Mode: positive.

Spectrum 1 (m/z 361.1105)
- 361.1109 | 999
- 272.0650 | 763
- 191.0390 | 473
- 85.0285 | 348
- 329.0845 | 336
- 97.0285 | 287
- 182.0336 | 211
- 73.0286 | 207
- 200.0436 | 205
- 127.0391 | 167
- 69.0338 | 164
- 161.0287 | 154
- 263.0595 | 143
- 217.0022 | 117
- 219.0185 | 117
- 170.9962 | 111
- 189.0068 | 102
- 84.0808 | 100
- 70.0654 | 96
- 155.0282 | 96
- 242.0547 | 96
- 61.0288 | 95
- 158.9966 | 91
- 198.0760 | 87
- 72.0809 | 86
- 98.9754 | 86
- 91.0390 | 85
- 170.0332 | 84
Neutral losses: CH4O to 329.0845. By mass alone: 127.0391 C6H7O3+, 97.0285 C5H5O2+, 91.0390 C3H7O3+, 85.0285 C4H5O2+, 84.0808 C5H10N+, 73.0286 C3H5O2+, 72.0809 C4H10N+, 70.0654 C4H8N+, 69.0338 C4H5O+, 61.0288 C2H5O2+. RT = 20 s

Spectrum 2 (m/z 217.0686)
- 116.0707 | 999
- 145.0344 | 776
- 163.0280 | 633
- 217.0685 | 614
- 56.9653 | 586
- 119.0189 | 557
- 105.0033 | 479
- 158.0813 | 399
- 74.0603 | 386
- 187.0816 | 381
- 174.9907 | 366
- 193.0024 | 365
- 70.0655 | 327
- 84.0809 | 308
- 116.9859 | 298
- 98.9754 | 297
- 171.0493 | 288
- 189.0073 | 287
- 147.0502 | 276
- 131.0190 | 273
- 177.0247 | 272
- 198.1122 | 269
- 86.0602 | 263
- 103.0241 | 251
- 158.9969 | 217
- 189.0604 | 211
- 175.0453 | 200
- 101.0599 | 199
By mass alone: 101.0599 C5H9O2+, 86.0602 C4H8NO+, 74.0603 C3H8NO+, 70.0655 C4H8N+. Often a marker: 70.0655 (proline immonium); isomers are possible. RT = 20 s

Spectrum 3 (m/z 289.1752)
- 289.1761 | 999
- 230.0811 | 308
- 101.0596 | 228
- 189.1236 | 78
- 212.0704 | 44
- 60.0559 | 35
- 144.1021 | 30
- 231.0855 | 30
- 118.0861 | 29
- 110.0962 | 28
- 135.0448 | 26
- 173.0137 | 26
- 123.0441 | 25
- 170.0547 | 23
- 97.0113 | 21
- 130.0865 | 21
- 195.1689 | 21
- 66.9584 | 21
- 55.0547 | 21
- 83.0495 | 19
Ion formula C13H25N2O5+; adduct and structure open. This scan alone may not settle the call. RT = 46 s

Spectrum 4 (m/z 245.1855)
- 86.0966 | 999 "C5H12N+ loss of C7H13NO3"
- 160.0759 | 209
- 87.0443 | 95 "C4H7O2+ loss of C8H18N2O"
- 217.0742 | 54
- 245.1869 | 49 "precursor"
- 84.0810 | 41 "C5H10N+ loss of C7H15NO3"
Tentatively Leucylleucine, CC(C)CC(N)C(=O)NC(CC(C)C)C(=O)O or a related isomer (C12H24N2O3, [M+H]+). Class: Carboxylic acids and derivatives. Confidence 0.60. RT = 103 s.
Possible structures for C12H24N2O3 [M+H]+ (probability): 0.29 Leucylleucine, CC(C)CC(N)C(=O)NC(CC(C)C)C(=O)O; 0.09 H-Leu-Ile-OH, CCC(C)C(NC(=O)C(N)CC(C)C)C(=O)O; 0.08 2-[[(2S)-2-amino-4-methylpentanoyl]amino]hexanoic acid, CCCCC(NC(=O)C(N)CC(C)C)C(=O)O; 0.04 H-Ile-Leu-OH, CCC(C)C(N)C(=O)NC(CC(C)C)C(=O)O; 0.50 none of these

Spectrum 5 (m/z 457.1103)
- 220.0714 | 999 "C10H10N3O3+"
- 359.1314 | 780
- 439.1007 | 772 "C17H20N4O8P+ loss of H2O"
- 243.0875 | 734
- 81.0337 | 249 "C5H5O+"
- 427.1546 | 206
- 457.1127 | 187 "precursor"
- 259.0796 | 186 "C5H16N4O6P+ loss of C12H6O3"
- 99.0440 | 169 "C5H7O2+"
- 189.0526 | 156 "C4H14O6P+"
- 185.0416 | 155
- 86.0968 | 131 "C5H12N+"
- 263.0917 | 125
- 113.0207 | 122
- 117.0544 | 121 "C5H9O3+"
- 84.0809 | 115 "C5H10N+"
- 340.3900 | 114
- 70.0654 | 109 "C4H8N+"
- 71.0494 | 101 "C4H7O+"
[M+H]+ of C17H21N4O9P, probably flavin mononucleotide, Cc1cc2nc3c(O)nc(=O)nc-3n(CC(O)C(O)C(O)COP(=O)(O)O)c2cc1C. Class: Pteridines and derivatives. Confidence 0.80. RT = 131 s.
Possible structures for C17H21N4O9P [M+H]+ (probability): 0.80 flavin mononucleotide, Cc1cc2nc3c(O)nc(=O)nc-3n(CC(O)C(O)C(O)COP(=O)(O)O)c2cc1C; 0.04 Cc1cc2nc3c(=O)[nH]c(=O)nc-3n(CC(O)C(OP(=O)(O)O)C(O)CO)c2cc1C; 0.16 none of these

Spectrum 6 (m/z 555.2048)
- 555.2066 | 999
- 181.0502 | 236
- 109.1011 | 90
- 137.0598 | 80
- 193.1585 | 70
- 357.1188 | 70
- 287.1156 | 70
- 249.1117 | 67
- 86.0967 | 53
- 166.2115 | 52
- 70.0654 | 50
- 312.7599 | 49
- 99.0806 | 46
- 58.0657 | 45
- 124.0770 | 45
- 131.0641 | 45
By mass alone: 109.1011 C8H13+, 99.0806 C6H11O+, 86.0967 C5H12N+, 70.0654 C4H8N+, 58.0657 C3H8N+. Often a marker: 86.0967 (leucine or isoleucine immonium), 70.0654 (proline immonium); isomers are possible. RT = 178 s

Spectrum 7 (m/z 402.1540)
- 234.1127 | 999 "C13H16NO3+ loss of C8H8O4"
- 218.0813 | 676 "C12H12NO3+ loss of C9H12O4"
- 370.1284 | 570 "C20H20NO6+ loss of CH4O"
- 233.1052 | 364 "C13H15NO3+•"
- 167.0706 | 339 "C9H11O3+"
- 232.0971 | 253 "C13H14NO3+ loss of C8H10O4"
- 169.0499 | 210 "C8H9O4+"
- 107.0493 | 168 "C7H7O+"
- 402.1549 | 164 "precursor"
- 168.0655 | 157 "C8H10NO3+"
- 123.0441 | 59 "C7H7O2+"
- 108.0443 | 57 "C6H6NO+"
- 217.0871 | 53 "C13H13O3+ loss of C8H11NO4"
- 219.0872 | 52
- 69.0338 | 50 "C4H5O+"
- 338.1032 | 48 "C19H16NO5+ loss of C2H8O2"
- 140.0710 | 47 "C7H10NO2+"
- 99.0442 | 46 "C5H7O2+"
- 181.0494 | 44 "C9H9O4+"
- 180.0655 | 44 "C9H10NO3+"
- 97.0652 | 43 "C6H9O+"
- 70.0654 | 42 "C4H8N+"
- 109.0655 | 41 "C7H9O+"
- 95.0496 | 40 "C6H7O+"
Ion formula probably C21H24NO7+. Confidence 0.79. RT = 202 s

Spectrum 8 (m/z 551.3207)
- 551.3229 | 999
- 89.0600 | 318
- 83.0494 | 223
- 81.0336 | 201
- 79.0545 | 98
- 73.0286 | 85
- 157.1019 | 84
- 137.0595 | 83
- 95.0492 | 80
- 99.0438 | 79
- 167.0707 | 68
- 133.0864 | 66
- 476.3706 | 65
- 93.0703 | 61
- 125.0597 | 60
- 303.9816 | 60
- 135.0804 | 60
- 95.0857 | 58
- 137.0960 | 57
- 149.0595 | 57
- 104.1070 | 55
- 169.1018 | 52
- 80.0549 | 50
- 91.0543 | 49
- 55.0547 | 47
By mass alone: 169.1018 C13H13+, 157.1019 C12H13+, 133.0864 C6H13O3+, 125.0597 C7H9O2+, 104.1070 C5H14NO+, 95.0857 C7H11+, 95.0492 C6H7O+, 93.0703 C7H9+, 91.0543 C7H7+, 89.0600 C4H9O2+, 83.0494 C5H7O+, 81.0336 C5H5O+, 79.0545 C6H7+, 73.0286 C3H5O2+, 55.0547 C4H7+. Often a marker: 133.0864 (polyethylene glycol unit), 104.1070 (choline), 91.0543 (benzyl or tropylium); isomers are possible. RT = 223 s

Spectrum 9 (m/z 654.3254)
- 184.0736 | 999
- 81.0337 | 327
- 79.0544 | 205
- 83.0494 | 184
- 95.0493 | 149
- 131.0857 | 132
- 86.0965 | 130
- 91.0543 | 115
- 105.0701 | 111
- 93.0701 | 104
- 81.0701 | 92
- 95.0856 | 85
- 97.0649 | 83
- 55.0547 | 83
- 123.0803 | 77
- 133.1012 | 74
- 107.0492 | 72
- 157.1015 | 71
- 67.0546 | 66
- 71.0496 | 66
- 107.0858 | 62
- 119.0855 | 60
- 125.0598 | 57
Formula candidates: C36H48NO10+ (score 0.23, explains 100%). By mass alone: 157.1015 C12H13+, 133.1012 C10H13+, 131.0857 C10H11+, 125.0598 C7H9O2+, 119.0855 C9H11+, 107.0858 C8H11+, 107.0492 C7H7O+, 105.0701 C8H9+, 97.0649 C6H9O+, 95.0856 C7H11+, 95.0493 C6H7O+, 93.0701 C7H9+, 91.0543 C7H7+, 86.0965 C5H12N+, 83.0494 C5H7O+, 81.0701 C6H9+, 81.0337 C5H5O+, 79.0544 C6H7+, 71.0496 C4H7O+, 67.0546 C5H7+, 55.0547 C4H7+. RT = 238 s

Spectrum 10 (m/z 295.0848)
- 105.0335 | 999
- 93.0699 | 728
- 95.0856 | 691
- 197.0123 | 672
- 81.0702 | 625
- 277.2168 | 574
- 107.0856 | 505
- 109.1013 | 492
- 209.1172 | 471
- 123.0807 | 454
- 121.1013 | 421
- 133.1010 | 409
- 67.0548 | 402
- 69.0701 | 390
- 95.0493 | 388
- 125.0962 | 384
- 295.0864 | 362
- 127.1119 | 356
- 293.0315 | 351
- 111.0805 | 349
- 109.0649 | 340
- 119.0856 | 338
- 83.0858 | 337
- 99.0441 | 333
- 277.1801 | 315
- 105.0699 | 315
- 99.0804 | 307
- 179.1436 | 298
Formula candidates: C11H19O7S+ (score 0.09, explains 85%). By mass alone: 133.1010 C10H13+, 127.1119 C8H15O+, 125.0962 C8H13O+, 123.0807 C8H11O+, 121.1013 C9H13+, 119.0856 C9H11+, 111.0805 C7H11O+, 109.1013 C8H13+, 109.0649 C7H9O+, 107.0856 C8H11+, 105.0699 C8H9+, 99.0804 C6H11O+, 99.0441 C5H7O2+, 95.0856 C7H11+, 95.0493 C6H7O+, 93.0699 C7H9+, 83.0858 C6H11+, 81.0702 C6H9+, 69.0701 C5H9+, 67.0548 C5H7+. RT = 255 s

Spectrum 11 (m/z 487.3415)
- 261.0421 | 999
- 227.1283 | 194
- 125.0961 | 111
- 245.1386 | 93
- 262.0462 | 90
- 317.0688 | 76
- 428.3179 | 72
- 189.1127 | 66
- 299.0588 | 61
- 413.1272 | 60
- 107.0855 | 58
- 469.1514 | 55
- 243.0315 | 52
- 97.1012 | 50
Ion formula C30H47O5+; adduct and structure open. This scan alone may not settle the call. Some main peaks are unassigned, so the spectrum may be mixed. RT = 272 s

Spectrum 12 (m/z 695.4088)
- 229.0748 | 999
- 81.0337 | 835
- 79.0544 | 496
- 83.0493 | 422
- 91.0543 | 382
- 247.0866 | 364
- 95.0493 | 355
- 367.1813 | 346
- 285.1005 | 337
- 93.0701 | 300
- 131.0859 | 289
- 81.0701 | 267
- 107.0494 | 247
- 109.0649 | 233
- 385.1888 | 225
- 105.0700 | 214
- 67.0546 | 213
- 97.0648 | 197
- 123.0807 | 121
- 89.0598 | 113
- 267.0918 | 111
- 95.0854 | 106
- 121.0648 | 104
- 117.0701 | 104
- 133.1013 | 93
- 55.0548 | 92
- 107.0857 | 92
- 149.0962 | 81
By mass alone: 149.0962 C10H13O+, 133.1013 C10H13+, 131.0859 C10H11+, 123.0807 C8H11O+, 117.0701 C9H9+, 109.0649 C7H9O+, 107.0857 C8H11+, 107.0494 C7H7O+, 105.0700 C8H9+, 97.0648 C6H9O+, 95.0854 C7H11+, 95.0493 C6H7O+, 93.0701 C7H9+, 91.0543 C7H7+, 89.0598 C4H9O2+, 83.0493 C5H7O+, 81.0701 C6H9+, 81.0337 C5H5O+, 79.0544 C6H7+, 67.0546 C5H7+, 55.0548 C4H7+. Often a marker: 91.0543 (benzyl or tropylium); isomers are possible. RT = 280 s

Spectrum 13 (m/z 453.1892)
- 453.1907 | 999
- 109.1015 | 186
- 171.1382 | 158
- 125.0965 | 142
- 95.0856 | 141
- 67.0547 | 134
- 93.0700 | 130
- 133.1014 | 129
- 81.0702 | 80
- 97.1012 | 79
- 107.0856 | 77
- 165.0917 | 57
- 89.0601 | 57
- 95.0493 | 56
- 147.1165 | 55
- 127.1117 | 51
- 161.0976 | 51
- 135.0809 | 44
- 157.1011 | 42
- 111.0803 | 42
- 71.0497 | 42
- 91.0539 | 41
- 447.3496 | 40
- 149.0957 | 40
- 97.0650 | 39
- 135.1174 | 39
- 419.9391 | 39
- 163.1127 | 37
Formula candidates: C26H29O7+ (score 0.52, explains 96%); C18H33N2O9S+ (score 0.12, explains 96%). If C26H29O7+: fragments: 171.1382 C10H19O2+, 165.0917 C10H13O2+, 163.1127 C11H15O+, 157.1011 C12H13+, 149.0957 C10H13O+, 147.1165 C11H15+, 135.1174 C10H15+, 135.0809 C9H11O+, 133.1014 C10H13+, 127.1117 C8H15O+, 125.0965 C8H13O+, 111.0803 C7H11O+, 109.1015 C8H13+, 107.0856 C8H11+, 97.1012 C7H13+, 97.0650 C6H9O+, 95.0856 C7H11+, 95.0493 C6H7O+, 93.0700 C7H9+, 91.0539 C7H7+, 81.0702 C6H9+, 71.0497 C4H7O+, 67.0547 C5H7+. RT = 314 s

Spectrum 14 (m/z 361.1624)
- 361.1624 | 999 "precursor"
- 233.0786 | 203 "C11H14NaO4+ loss of C7H12O2"
- 95.0854 | 127 "C7H11+"
- 105.0336 | 85 "C7H5O+"
- 107.0854 | 76 "C8H11+"
- 133.1014 | 75 "C10H13+"
- 81.0701 | 70 "C6H9+"
- 109.0650 | 54 "C7H9O+"
- 125.0961 | 52 "C8H13O+"
- 109.1010 | 50 "C8H13+"
- 99.0439 | 48 "C5H7O2+"
- 69.0705 | 48 "C5H9+"
- 145.1010 | 45 "C11H13+"
- 83.0858 | 42 "C6H11+"
- 343.2625 | 41
- 135.1167 | 41 "C10H15+"
- 57.0702 | 41 "C4H9+"
- 71.0495 | 40 "C4H7O+"
- 119.0851 | 39 "C9H11+"
- 127.1121 | 39 "C8H15O+"
- 99.0804 | 39 "C6H11O+"
- 149.0605 | 37 "C9H9O2+"
- 105.0700 | 36 "C8H9+"
- 79.0544 | 36 "C6H7+"
- 93.0698 | 35 "C7H9+"
- 161.0960 | 35 "C11H13O+"
- 106.1456 | 31
- 52.0700 | 28
Ion formula probably C18H26NaO6+. Confidence 0.79. RT = 337 s

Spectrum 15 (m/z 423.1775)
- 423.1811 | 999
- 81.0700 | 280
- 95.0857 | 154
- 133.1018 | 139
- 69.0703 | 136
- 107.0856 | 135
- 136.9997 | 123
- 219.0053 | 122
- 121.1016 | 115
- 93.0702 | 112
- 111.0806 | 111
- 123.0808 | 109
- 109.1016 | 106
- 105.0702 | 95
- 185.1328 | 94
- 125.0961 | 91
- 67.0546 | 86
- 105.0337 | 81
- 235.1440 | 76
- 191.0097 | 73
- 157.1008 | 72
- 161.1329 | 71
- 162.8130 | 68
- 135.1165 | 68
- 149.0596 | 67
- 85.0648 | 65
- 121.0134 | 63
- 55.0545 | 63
Formula candidates: C18H32O9P+ (score 0.74, explains 96%); C23H28NaO6+ (score 0.21, explains 96%). The first would be C18H31O9P as [M+H]+. If C18H32O9P+: main product ions: 219.0053 C7H8O6P+, 191.0097 C6H8O5P+, 185.1328 C14H17+, 161.1329 C12H17+, 157.1008 C12H13+, 149.0596 C9H9O2+, 136.9997 C3H6O4P+, 135.1165 C10H15+, 133.1018 C10H13+, 125.0961 C8H13O+, 123.0808 C8H11O+, 121.1016 C9H13+, 121.0134 C3H5O5+, 111.0806 C7H11O+, 109.1016 C8H13+, 107.0856 C8H11+, 105.0702 C8H9+, 105.0337 C7H5O+, 95.0857 C7H11+, 93.0702 C7H9+, 85.0648 C5H9O+, 81.0700 C6H9+, 69.0703 C5H9+, 67.0546 C5H7+, 55.0545 C4H7+. RT = 343 s

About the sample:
Sample origin: Homo sapiens
MS platform: Q Exactive
Extract: 50% methanol
Material: feces
Method: C18 RP-UHPLC Q Exactive positive
Swab type: S2
Project: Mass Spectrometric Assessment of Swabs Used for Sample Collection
